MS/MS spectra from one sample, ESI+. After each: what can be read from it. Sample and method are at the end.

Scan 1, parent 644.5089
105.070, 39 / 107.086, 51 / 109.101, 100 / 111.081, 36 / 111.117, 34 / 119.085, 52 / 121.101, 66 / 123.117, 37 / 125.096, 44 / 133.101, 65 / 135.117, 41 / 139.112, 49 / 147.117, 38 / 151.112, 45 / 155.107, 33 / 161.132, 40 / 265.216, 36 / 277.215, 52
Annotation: Fragments with one fitting formula: 161.132 C12H17+, 147.117 C11H15+, 139.112 C9H15O+, 135.117 C10H15+, 133.101 C10H13+, 123.117 C9H15+, 119.085 C9H11+, 111.117 C8H15+, 111.081 C7H11O+, 109.101 C8H13+, 107.086 C8H11+, 105.070 C8H9+. No confident formula. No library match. Observed at 6.7 min.

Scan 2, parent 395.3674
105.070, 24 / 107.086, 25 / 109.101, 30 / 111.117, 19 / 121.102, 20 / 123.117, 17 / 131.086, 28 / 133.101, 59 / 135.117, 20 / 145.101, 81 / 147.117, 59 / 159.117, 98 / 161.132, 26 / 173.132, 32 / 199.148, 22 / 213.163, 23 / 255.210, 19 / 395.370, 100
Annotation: Fragments with one fitting formula: 173.132 C13H17+, 161.132 C12H17+, 159.117 C12H15+, 147.117 C11H15+, 145.101 C11H13+, 135.117 C10H15+, 133.101 C10H13+, 131.086 C10H11+, 123.117 C9H15+, 111.117 C8H15+, 109.101 C8H13+, 107.086 C8H11+, 105.070 C8H9+. No confident formula. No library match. Observed at 6.8 min.

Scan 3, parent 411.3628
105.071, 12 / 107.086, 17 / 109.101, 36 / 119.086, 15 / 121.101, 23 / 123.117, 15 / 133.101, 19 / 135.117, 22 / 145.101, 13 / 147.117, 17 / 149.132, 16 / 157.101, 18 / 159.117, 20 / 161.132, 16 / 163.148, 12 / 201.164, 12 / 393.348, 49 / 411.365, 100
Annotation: Fragments with one fitting formula: 163.148 C12H19+, 161.132 C12H17+, 159.117 C12H15+, 157.101 C12H13+, 149.132 C11H17+, 147.117 C11H15+, 145.101 C11H13+, 135.117 C10H15+, 133.101 C10H13+, 123.117 C9H15+, 119.086 C9H11+, 109.101 C8H13+, 107.086 C8H11+, 105.071 C8H9+. No confident formula. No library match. Observed at 6.9 min.

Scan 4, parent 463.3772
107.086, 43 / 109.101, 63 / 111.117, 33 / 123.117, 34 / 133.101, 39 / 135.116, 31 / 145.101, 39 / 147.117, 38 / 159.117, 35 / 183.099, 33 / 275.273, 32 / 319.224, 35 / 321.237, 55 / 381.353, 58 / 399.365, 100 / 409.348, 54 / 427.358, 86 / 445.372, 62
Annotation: Fragments with one fitting formula: 159.117 C12H15+, 147.117 C11H15+, 145.101 C11H13+, 135.116 C10H15+, 133.101 C10H13+, 123.117 C9H15+, 111.117 C8H15+, 109.101 C8H13+, 107.086 C8H11+. No confident formula. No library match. Observed at 6.9 min.

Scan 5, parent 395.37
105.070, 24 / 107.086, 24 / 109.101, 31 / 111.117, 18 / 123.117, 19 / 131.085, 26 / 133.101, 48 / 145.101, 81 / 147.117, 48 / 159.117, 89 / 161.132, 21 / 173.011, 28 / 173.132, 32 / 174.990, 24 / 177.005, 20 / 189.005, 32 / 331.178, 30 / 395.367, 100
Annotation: Fragments with one fitting formula: 173.132 C13H17+, 161.132 C12H17+, 159.117 C12H15+, 147.117 C11H15+, 145.101 C11H13+, 133.101 C10H13+, 131.085 C10H11+, 123.117 C9H15+, 111.117 C8H15+, 109.101 C8H13+, 107.086 C8H11+, 105.070 C8H9+. No confident formula. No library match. Observed at 7.0 min.

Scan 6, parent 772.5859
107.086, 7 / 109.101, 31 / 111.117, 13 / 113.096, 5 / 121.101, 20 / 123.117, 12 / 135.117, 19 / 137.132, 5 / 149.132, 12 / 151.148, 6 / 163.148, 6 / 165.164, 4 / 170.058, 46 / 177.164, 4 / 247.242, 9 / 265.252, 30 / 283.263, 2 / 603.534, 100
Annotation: Fragments with one fitting formula: 163.148 C12H19+, 151.148 C11H19+, 149.132 C11H17+, 137.132 C10H17+, 135.117 C10H15+, 123.117 C9H15+, 113.096 C7H13O+, 111.117 C8H15+, 109.101 C8H13+, 107.086 C8H11+. No confident formula. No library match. Observed at 6.9 min.

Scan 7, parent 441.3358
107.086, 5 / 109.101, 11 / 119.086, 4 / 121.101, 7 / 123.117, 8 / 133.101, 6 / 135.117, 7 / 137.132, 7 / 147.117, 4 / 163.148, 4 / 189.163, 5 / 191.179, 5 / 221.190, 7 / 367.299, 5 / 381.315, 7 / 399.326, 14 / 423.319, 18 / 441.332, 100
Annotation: Fragments with one fitting formula: 163.148 C12H19+, 147.117 C11H15+, 137.132 C10H17+, 135.117 C10H15+, 133.101 C10H13+, 123.117 C9H15+, 119.086 C9H11+, 109.101 C8H13+, 107.086 C8H11+. No confident formula. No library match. Observed at 7.0 min.

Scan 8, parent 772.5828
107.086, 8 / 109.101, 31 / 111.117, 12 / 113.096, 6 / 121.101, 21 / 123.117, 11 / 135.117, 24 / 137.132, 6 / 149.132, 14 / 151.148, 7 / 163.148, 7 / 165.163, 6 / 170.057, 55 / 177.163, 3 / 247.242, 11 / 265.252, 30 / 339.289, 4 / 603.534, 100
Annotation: Fragments with one fitting formula: 165.163 C12H21+, 163.148 C12H19+, 151.148 C11H19+, 149.132 C11H17+, 137.132 C10H17+, 135.117 C10H15+, 123.117 C9H15+, 113.096 C7H13O+, 111.117 C8H15+, 109.101 C8H13+, 107.086 C8H11+. No confident formula. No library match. Observed at 6.9 min.

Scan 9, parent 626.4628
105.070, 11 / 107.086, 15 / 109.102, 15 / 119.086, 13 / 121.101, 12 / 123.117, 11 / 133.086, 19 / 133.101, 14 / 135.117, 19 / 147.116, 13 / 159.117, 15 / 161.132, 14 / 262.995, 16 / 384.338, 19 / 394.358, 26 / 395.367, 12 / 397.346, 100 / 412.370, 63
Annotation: Fragments with one fitting formula: 161.132 C12H17+, 159.117 C12H15+, 147.116 C11H15+, 135.117 C10H15+, 133.101 C10H13+, 123.117 C9H15+, 119.086 C9H11+, 109.102 C8H13+, 107.086 C8H11+, 105.070 C8H9+. No confident formula. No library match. Observed at 6.8 min.

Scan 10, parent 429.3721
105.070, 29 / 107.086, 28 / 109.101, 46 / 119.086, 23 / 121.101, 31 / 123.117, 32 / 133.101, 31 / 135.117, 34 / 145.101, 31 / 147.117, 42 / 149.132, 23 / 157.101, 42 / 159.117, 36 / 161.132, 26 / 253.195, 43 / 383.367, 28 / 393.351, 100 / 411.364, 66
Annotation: Fragments with one fitting formula: 161.132 C12H17+, 159.117 C12H15+, 157.101 C12H13+, 149.132 C11H17+, 147.117 C11H15+, 145.101 C11H13+, 135.117 C10H15+, 133.101 C10H13+, 123.117 C9H15+, 119.086 C9H11+, 109.101 C8H13+, 107.086 C8H11+, 105.070 C8H9+. No confident formula. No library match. Observed at 6.9 min.

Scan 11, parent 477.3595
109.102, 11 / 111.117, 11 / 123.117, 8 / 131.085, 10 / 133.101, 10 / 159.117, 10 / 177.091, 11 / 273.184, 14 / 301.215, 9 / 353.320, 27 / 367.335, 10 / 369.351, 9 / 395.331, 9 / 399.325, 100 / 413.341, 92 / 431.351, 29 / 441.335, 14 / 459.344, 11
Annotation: Fragments with one fitting formula: 159.117 C12H15+, 133.101 C10H13+, 131.085 C10H11+, 123.117 C9H15+, 111.117 C8H15+, 109.102 C8H13+. No confident formula. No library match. Observed at 6.9 min.

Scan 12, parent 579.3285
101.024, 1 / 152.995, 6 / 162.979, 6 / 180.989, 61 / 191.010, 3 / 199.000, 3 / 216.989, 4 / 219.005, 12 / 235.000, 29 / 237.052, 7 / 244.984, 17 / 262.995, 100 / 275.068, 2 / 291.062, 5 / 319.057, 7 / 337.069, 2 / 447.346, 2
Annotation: No confident formula. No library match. Observed at 6.8 min.

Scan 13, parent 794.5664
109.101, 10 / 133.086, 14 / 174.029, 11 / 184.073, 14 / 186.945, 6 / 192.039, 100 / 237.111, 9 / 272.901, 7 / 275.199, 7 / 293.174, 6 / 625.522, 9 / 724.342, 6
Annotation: Fragments with one fitting formula: 133.086 C6H13O3+, 109.101 C8H13+. No confident formula. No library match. Observed at 6.9 min.

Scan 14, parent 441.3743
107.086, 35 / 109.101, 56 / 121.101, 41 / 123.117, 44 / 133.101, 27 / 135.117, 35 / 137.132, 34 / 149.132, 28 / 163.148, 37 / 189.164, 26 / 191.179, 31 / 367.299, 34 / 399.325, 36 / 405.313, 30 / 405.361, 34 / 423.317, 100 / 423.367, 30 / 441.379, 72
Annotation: Fragments with one fitting formula: 163.148 C12H19+, 149.132 C11H17+, 137.132 C10H17+, 135.117 C10H15+, 133.101 C10H13+, 123.117 C9H15+, 109.101 C8H13+, 107.086 C8H11+. No confident formula. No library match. Observed at 6.9 min.

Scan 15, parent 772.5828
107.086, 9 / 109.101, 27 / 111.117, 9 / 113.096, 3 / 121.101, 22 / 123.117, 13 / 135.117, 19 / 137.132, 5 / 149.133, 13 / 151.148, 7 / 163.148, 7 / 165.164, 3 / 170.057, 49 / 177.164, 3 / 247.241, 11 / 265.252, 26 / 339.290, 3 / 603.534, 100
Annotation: Fragments with one fitting formula: 163.148 C12H19+, 151.148 C11H19+, 149.133 C11H17+, 137.132 C10H17+, 135.117 C10H15+, 123.117 C9H15+, 111.117 C8H15+, 109.101 C8H13+, 107.086 C8H11+. No confident formula. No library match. Observed at 6.7 min.

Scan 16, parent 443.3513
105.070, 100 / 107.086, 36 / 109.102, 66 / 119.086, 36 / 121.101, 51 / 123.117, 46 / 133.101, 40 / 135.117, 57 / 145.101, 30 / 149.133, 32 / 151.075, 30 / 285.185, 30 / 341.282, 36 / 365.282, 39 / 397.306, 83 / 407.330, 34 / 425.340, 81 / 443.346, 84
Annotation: Fragments with one fitting formula: 149.133 C11H17+, 145.101 C11H13+, 135.117 C10H15+, 133.101 C10H13+, 123.117 C9H15+, 119.086 C9H11+, 109.102 C8H13+, 107.086 C8H11+, 105.070 C8H9+. No confident formula. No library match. Observed at 6.9 min.

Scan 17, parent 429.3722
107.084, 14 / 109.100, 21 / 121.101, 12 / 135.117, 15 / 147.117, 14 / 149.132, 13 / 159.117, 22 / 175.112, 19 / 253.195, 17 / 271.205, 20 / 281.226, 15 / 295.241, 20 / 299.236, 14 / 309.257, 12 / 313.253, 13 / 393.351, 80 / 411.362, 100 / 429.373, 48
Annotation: Fragments with one fitting formula: 159.117 C12H15+, 149.132 C11H17+, 147.117 C11H15+, 135.117 C10H15+. No confident formula. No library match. Observed at 6.8 min.

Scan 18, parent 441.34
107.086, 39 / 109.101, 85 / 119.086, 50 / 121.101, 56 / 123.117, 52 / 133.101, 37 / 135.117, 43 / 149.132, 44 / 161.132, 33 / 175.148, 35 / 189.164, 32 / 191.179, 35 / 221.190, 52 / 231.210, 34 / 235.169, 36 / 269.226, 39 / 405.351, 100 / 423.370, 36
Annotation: Best ion formula, uncertain: C25H46NO5+. Class: Glycerolipids. The selected precursor is its M+1 isotope peak. Estimated probability 0.86. Observed at 6.8 min.

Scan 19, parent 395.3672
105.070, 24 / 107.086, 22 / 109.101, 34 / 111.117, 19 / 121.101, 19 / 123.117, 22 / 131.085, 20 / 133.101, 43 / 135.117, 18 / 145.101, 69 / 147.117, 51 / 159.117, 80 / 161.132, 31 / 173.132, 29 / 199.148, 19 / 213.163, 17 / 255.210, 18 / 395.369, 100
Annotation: Fragments with one fitting formula: 173.132 C13H17+, 161.132 C12H17+, 159.117 C12H15+, 147.117 C11H15+, 145.101 C11H13+, 135.117 C10H15+, 133.101 C10H13+, 131.085 C10H11+, 123.117 C9H15+, 111.117 C8H15+, 109.101 C8H13+, 107.086 C8H11+, 105.070 C8H9+. No confident formula. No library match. Observed at 7.0 min.

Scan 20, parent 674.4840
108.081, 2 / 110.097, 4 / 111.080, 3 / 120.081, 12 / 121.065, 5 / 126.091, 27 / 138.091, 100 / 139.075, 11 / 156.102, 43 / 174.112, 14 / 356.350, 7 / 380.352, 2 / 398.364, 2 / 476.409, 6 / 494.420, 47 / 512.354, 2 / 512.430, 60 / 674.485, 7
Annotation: Fragments with one fitting formula: 126.091 C7H12NO+, 120.081 C8H10N+. No confident formula. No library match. Observed at 6.7 min.

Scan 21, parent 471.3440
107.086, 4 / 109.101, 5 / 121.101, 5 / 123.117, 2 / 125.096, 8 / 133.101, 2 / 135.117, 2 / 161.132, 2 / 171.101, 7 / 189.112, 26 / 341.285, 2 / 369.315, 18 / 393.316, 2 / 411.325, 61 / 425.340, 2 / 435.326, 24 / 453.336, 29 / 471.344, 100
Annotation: Fragments with one fitting formula: 109.101 C8H13+, 107.086 C8H11+. No confident formula. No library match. Observed at 6.7 min.

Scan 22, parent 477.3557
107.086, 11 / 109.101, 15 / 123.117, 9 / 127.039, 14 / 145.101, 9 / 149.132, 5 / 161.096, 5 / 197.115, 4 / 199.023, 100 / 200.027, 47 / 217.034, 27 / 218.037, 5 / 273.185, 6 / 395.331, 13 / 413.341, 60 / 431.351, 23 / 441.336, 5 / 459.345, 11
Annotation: Fragments with one fitting formula: 145.101 C11H13+, 127.039 C6H7O3+, 123.117 C9H15+, 109.101 C8H13+, 107.086 C8H11+. No confident formula. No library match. Observed at 6.8 min.

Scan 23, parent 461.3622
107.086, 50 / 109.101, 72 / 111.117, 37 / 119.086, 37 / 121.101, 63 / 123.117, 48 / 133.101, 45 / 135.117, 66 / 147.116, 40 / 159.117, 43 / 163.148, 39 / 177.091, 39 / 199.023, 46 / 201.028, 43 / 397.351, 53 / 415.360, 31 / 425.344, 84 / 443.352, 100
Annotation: Fragments with one fitting formula: 163.148 C12H19+, 159.117 C12H15+, 147.116 C11H15+, 135.117 C10H15+, 133.101 C10H13+, 123.117 C9H15+, 119.086 C9H11+, 111.117 C8H15+, 109.101 C8H13+, 107.086 C8H11+. No confident formula. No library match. Observed at 6.7 min.

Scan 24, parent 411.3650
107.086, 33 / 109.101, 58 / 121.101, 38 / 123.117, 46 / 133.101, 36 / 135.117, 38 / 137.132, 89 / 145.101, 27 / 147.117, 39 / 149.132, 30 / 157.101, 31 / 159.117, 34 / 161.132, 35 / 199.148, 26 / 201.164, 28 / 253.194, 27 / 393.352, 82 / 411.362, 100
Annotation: Fragments with one fitting formula: 161.132 C12H17+, 159.117 C12H15+, 157.101 C12H13+, 149.132 C11H17+, 147.117 C11H15+, 145.101 C11H13+, 137.132 C10H17+, 135.117 C10H15+, 133.101 C10H13+, 123.117 C9H15+, 109.101 C8H13+, 107.086 C8H11+. No confident formula. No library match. Observed at 7.0 min.

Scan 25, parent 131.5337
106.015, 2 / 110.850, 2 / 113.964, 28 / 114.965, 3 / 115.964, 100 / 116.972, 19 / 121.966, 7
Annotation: Likely inorganic or metal-containing ion. Estimated probability 0.80. Observed at 6.9 min.

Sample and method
Instrument: qExactive
Run type: blank
Method: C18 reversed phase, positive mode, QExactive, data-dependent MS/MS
Project: Fermentation Festival Samples GNPS
